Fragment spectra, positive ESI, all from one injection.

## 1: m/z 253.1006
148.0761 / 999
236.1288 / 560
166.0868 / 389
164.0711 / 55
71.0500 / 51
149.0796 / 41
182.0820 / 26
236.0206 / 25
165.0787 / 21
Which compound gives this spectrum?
Best ion formula, uncertain: C12H17N2O2S+. Another ion of the same compound would help confirm this. Retention time: 18.0 min.
Annotated peaks: m/z 71.0500 C4H7O+; m/z 148.0761 C9H10NO+; m/z 164.0711 C9H10NO2+; m/z 166.0868 C9H12NO2+

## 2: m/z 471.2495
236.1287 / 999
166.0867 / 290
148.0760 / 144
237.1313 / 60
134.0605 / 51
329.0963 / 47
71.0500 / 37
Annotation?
Best ion formula, uncertain: C26H35N2O6+. Likely class: Benzene and substituted derivatives. Retention time: 18.1 min.
Annotated peaks: m/z 134.0605 C8H8NO+; m/z 148.0760 C9H10NO+; m/z 166.0867 C9H12NO2+; m/z 236.1287 C13H18NO3+

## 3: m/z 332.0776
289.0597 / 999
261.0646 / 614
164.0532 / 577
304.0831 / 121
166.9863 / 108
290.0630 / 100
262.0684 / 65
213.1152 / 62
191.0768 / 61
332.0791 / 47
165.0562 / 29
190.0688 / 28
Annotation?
Losses from the precursor: CO to 304.0831. Candidate ion formulas, none certain: C17H18NO2S2+, score 0.11. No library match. Retention time: 18.3 min.

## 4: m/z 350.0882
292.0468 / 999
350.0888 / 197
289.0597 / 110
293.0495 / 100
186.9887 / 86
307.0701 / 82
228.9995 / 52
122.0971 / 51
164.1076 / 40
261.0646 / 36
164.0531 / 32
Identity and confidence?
Best ion formula, uncertain: C17H20NO3S2+. Retention time: 18.5 min.
Annotated peaks: m/z 122.0971 C8H12N+; m/z 186.9887 C7H7O2S2+; m/z 228.9995 C9H9O3S2+; m/z 289.0597 C15H15NOS2+•; m/z 292.0468 C14H14NO2S2+; m/z 350.0888 precursor

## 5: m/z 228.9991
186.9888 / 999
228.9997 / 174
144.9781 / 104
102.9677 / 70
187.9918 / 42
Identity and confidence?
Likely inorganic or metal-containing ion. Retention time: 18.7 min.

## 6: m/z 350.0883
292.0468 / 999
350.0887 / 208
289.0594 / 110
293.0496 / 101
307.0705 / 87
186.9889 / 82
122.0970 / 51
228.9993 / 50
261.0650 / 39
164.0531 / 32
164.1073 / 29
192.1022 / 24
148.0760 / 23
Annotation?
Best ion formula, uncertain: C17H20NO3S2+. Retention time: 18.9 min.
Annotated peaks: m/z 122.0970 C8H12N+; m/z 186.9889 C7H7O2S2+; m/z 228.9993 C9H9O3S2+; m/z 292.0468 C14H14NO2S2+; m/z 350.0887 precursor

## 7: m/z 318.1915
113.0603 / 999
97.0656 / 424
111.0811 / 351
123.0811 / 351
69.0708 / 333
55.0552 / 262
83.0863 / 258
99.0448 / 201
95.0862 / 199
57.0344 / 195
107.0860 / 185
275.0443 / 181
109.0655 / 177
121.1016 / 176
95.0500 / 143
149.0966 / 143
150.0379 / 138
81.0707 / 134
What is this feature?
Candidate ion formulas, none certain: C15H28NO6+, score 0.76. Under C15H28NO6+: fragments: 149.0966 C10H13O+, 123.0811 C8H11O+, 121.1016 C9H13+, 113.0603 C6H9O2+, 111.0811 C7H11O+, 109.0655 C7H9O+, 107.0860 C8H11+, 99.0448 C5H7O2+, 97.0656 C6H9O+, 95.0862 C7H11+, 95.0500 C6H7O+, 83.0863 C6H11+, 81.0707 C6H9+, 69.0708 C5H9+, 57.0344 C3H5O+, 55.0552 C4H7+. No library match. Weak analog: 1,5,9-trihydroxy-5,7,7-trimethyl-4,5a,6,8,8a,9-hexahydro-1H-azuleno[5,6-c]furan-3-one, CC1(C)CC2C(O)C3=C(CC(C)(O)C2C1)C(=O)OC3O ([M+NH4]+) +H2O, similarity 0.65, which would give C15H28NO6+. Retention time: 19.1 min.

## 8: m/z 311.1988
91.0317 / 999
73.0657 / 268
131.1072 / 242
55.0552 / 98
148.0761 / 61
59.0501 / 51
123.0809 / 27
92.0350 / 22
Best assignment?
By mass alone: 73.0657 C4H9O+, 59.0501 C3H7O+, 55.0552 C4H7+. Candidate ion formulas, none certain: C14H32O5P+, score 0.49. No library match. Retention time: 19.6 min.

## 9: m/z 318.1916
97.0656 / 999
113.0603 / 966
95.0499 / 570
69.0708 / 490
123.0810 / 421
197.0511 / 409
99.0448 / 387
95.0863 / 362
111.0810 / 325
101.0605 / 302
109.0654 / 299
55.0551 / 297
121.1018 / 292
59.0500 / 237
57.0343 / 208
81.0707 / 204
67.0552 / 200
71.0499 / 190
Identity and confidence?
Likely formula C15H24O6 ([M+NH4]+, ion C15H28NO6+). Retention time: 19.7 min.
Annotated peaks: m/z 55.0551 C4H7+; m/z 57.0343 C3H5O+; m/z 59.0500 C3H7O+; m/z 67.0552 C5H7+; m/z 69.0708 C5H9+; m/z 71.0499 C4H7O+; m/z 81.0707 C6H9+; m/z 95.0499 C6H7O+; m/z 95.0863 C7H11+; m/z 97.0656 C6H9O+; m/z 99.0448 C5H7O2+; m/z 101.0605 C5H9O2+; m/z 109.0654 C7H9O+; m/z 111.0810 C7H11O+; m/z 113.0603 C6H9O2+; m/z 121.1018 C9H13+; m/z 123.0810 C8H11O+

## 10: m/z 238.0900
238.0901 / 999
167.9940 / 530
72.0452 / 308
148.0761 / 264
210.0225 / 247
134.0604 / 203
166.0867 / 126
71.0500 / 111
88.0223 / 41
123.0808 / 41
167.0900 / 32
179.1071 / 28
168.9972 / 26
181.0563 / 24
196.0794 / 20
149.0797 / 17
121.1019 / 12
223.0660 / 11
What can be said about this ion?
By mass alone: 72.0452 C3H6NO+, 71.0500 C4H7O+. Formula: undetermined. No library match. Retention time: 19.8 min.

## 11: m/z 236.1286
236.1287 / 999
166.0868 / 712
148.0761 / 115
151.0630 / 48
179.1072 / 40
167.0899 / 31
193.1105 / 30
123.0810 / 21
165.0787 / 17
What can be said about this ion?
Likely formula C13H17NO3 ([M+H]+, ion C13H18NO3+). Retention time: 20.0 min.
Structure candidates for C13H17NO3 [M+H]+, most likely first: CN(C)c1ccc(C(=O)OCC=CCO)cc1 (in silico) (9%); CC(=O)C(C)OC(=O)c1ccc(N(C)C)cc1 (in silico) (3%); not listed (88%)
Annotated peaks: m/z 148.0761 C9H10NO+; m/z 166.0868 C9H12NO2+; m/z 179.1072 C11H15O2+; m/z 236.1287 precursor

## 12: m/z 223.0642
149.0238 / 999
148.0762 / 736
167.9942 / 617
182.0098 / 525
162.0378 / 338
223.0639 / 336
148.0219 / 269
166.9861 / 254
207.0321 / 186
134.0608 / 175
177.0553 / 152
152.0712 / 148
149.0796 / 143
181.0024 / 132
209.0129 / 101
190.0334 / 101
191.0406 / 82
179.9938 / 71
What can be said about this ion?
Formula: undetermined. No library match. Retention time: 20.2 min.

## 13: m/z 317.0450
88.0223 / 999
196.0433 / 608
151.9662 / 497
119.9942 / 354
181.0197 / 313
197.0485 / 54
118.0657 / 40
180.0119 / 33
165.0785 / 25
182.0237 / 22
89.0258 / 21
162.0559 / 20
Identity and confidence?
Candidate ion formulas, none certain: C11H13N2O7S+, score 0.30. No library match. Retention time: 20.8 min.

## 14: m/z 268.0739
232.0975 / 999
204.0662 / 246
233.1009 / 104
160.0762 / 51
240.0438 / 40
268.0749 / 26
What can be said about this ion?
Likely formula C13H14ClNO3 ([M+H]+, ion C13H15ClNO3+). Likely class: Indoles and derivatives. Retention time: 20.8 min.
Annotated peaks: m/z 160.0762 C10H10NO+; m/z 204.0662 C11H10NO3+; m/z 232.0975 C13H14NO3+; m/z 240.0438 C11H11ClNO3+; m/z 268.0749 precursor

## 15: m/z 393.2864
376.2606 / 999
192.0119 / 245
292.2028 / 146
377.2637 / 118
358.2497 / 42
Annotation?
Likely formula C21H33N3O3 ([M+NH4]+, ion C21H37N4O3+). Likely class: Benzene and substituted derivatives. Retention time: 20.9 min.
Structure candidates for C21H33N3O3 [M+NH4]+, most likely first: CC(C)(C)C(=O)Nc1cc(NC(=O)C(C)(C)C)cc(NC(=O)C(C)(C)C)c1 (52%); N-[3,5-bis(2-methylbutanoylamino)phenyl]-2-methylbutanamide, CCC(C)C(=O)Nc1cc(NC(=O)C(C)CC)cc(NC(=O)C(C)CC)c1 (5%); not listed (43%)
Annotated peaks: m/z 292.2028 C16H26N3O2+; m/z 358.2497 C21H32N3O2+; m/z 376.2606 C21H34N3O3+

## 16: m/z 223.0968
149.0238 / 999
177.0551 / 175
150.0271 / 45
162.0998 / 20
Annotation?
Likely Diethyl phthalate, CCOC(=O)c1ccccc1C(=O)OCC or a close isomer (C12H14O4, [M+H]+). Retention time: 21.0 min.
Structure candidates for C12H14O4 [M+H]+, most likely first: Diethyl phthalate, CCOC(=O)c1ccccc1C(=O)OCC (43%); not listed (57%)
Annotated peaks: m/z 149.0238 C8H5O3+; m/z 177.0551 C10H9O3+

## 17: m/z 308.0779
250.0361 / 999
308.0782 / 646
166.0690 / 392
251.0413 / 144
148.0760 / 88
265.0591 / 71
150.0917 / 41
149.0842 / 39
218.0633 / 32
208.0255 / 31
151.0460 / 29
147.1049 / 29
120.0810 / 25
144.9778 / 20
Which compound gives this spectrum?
Best ion formula, uncertain: C15H18NO2S2+. Retention time: 22.1 min.
Annotated peaks: m/z 148.0760 C9H10NO+; m/z 150.0917 C9H12NO+; m/z 166.0690 C9H12NS+; m/z 250.0361 C12H12NOS2+; m/z 308.0782 precursor

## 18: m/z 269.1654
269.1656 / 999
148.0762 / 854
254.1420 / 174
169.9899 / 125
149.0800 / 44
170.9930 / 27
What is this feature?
[M+H]+ of C17H20N2O; best candidate, uncertain: Michler`s ketone, CN(C)c1ccc(C(=O)c2ccc(N(C)C)cc2)cc1. Likely class: Benzene and substituted derivatives. Retention time: 23.3 min.
Structure candidates for C17H20N2O [M+H]+, most likely first: Michler`s ketone, CN(C)c1ccc(C(=O)c2ccc(N(C)C)cc2)cc1 (51%); not listed (49%)
Annotated peaks: m/z 148.0762 C9H10NO+; m/z 254.1420 C16H18N2O+•; m/z 269.1656 precursor

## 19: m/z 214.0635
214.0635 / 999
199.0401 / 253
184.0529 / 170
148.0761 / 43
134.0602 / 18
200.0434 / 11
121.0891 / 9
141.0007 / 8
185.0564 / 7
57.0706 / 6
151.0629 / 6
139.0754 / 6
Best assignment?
Best ion formula, uncertain: C10H13ClNO2+. Retention time: 23.4 min.
Structure candidates for C10H12ClNO2 [M+H]+, most likely first: CN(C)c1ccc(C(=O)OCCl)cc1 (in silico) (11%); not listed (89%)
Annotated peaks: m/z 134.0602 C8H8NO+; m/z 148.0761 C9H10NO+; m/z 184.0529 C9H11ClNO+; m/z 199.0401 C9H10ClNO2+•; m/z 214.0635 precursor

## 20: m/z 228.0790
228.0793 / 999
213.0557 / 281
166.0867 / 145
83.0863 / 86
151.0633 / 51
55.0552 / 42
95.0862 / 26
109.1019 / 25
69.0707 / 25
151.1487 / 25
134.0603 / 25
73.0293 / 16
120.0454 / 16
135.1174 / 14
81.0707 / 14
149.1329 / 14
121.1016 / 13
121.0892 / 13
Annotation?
By mass alone: 135.1174 C10H15+, 109.1019 C8H13+, 95.0862 C7H11+, 83.0863 C6H11+, 73.0293 C3H5O2+, 69.0707 C5H9+, 55.0552 C4H7+. Candidate ion formulas, none certain: C11H15ClNO2+, score 0.48. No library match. Retention time: 23.5 min.

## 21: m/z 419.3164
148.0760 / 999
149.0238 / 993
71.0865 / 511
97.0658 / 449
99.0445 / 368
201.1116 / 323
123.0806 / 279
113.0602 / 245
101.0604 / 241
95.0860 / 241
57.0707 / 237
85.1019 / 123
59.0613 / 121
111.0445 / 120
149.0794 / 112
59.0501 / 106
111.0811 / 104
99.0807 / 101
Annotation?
Best ion formula, uncertain: C26H43O4+. Likely class: Benzene and substituted derivatives. Retention time: 23.5 min.
Structure candidates for C26H42O4 [M+H]+, most likely first: Maxacalcitol, C=C1C(=CC=C2CCCC3(C)C2CCC3C(C)OCCC(C)(C)O)CC(O)CC1O (10%); Diisononyl phthalate, CC(C)CCCCCCOC(=O)c1ccccc1C(=O)OCCCCCCC(C)C (6%); bis(4,5-dimethylheptyl) benzene-1,2-dicarboxylate, CCC(C)C(C)CCCOC(=O)c1ccccc1C(=O)OCCCC(C)C(C)CC (5%); bis(2-ethylheptyl) benzene-1,2-dicarboxylate, CCCCCC(CC)COC(=O)c1ccccc1C(=O)OCC(CC)CCCCC (4%); Octyl decyl phthalate, CCCCCCCCCCOC(=O)c1ccccc1C(=O)OCCCCCCCC (4%); not listed (71%)
Annotated peaks: m/z 57.0707 C4H9+; m/z 59.0501 C3H7O+; m/z 71.0865 C5H11+; m/z 85.1019 C6H13+; m/z 95.0860 C7H11+; m/z 97.0658 C6H9O+; m/z 99.0445 C5H7O2+; m/z 99.0807 C6H11O+; m/z 101.0604 C5H9O2+; m/z 111.0445 C6H7O2+; m/z 111.0811 C7H11O+; m/z 113.0602 C6H9O2+; m/z 123.0806 C8H11O+; m/z 149.0238 C8H5O3+

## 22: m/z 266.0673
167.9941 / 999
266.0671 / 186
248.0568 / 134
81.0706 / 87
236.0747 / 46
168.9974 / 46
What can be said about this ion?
Tentatively 2-(1,3-benzothiazol-2-ylsulfanyl)cyclohexan-1-ol, OC1CCCCC1Sc1nc2ccccc2s1 or a related isomer (C13H15NOS2, [M+H]+). Likely class: Benzothiazoles. Retention time: 23.6 min.
Structure candidates for C13H15NOS2 [M+H]+, most likely first: 2-(1,3-benzothiazol-2-ylsulfanyl)cyclohexan-1-ol, OC1CCCCC1Sc1nc2ccccc2s1 (46%); not listed (54%)
Annotated peaks: m/z 81.0706 C6H9+; m/z 167.9941 C7H6NS2+; m/z 248.0568 C13H14NS2+; m/z 266.0671 precursor

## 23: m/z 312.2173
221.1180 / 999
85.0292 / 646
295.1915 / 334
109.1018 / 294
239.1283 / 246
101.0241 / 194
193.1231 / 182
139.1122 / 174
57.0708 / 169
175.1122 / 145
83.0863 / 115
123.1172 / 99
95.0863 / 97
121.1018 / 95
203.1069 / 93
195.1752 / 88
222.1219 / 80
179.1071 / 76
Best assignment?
Likely formula C17H26O4 ([M+NH4]+, ion C17H30NO4+). Retention time: 23.6 min.
Annotated peaks: m/z 57.0708 C4H9+; m/z 83.0863 C6H11+; m/z 85.0292 C4H5O2+; m/z 95.0863 C7H11+; m/z 101.0241 C4H5O3+; m/z 109.1018 C8H13+; m/z 121.1018 C9H13+; m/z 123.1172 C9H15+; m/z 139.1122 C9H15O+; m/z 179.1071 C11H15O2+; m/z 193.1231 C12H17O2+; m/z 195.1752 C13H23O+; m/z 239.1283 C13H19O4+; m/z 295.1915 C17H27O4+

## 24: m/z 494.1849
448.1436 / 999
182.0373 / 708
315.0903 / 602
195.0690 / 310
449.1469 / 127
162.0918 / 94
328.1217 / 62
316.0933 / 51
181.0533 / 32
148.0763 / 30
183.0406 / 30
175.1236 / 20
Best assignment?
Likely formula C27H28ClN3O4 ([M+H]+, ion C27H29ClN3O4+). Retention time: 23.7 min.
Annotated peaks: m/z 162.0918 C10H12NO+; m/z 182.0373 C9H9ClNO+; m/z 195.0690 C10H12ClN2+; m/z 315.0903 C17H16ClN2O2+; m/z 448.1436 C25H23ClN3O3+

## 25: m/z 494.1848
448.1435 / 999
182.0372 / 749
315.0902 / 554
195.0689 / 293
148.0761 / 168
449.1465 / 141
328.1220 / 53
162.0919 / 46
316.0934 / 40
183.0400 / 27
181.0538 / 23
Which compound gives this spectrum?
Likely formula C27H28ClN3O4 ([M+H]+, ion C27H29ClN3O4+). Retention time: 24.1 min.
Annotated peaks: m/z 148.0761 C9H10NO+; m/z 162.0919 C10H12NO+; m/z 182.0372 C9H9ClNO+; m/z 195.0689 C10H12ClN2+; m/z 315.0902 C17H16ClN2O2+; m/z 328.1220 C18H19ClN3O+; m/z 448.1435 C25H23ClN3O3+

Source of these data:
Sample: method: hydroxyl derivatization; run type: blank
Dataset: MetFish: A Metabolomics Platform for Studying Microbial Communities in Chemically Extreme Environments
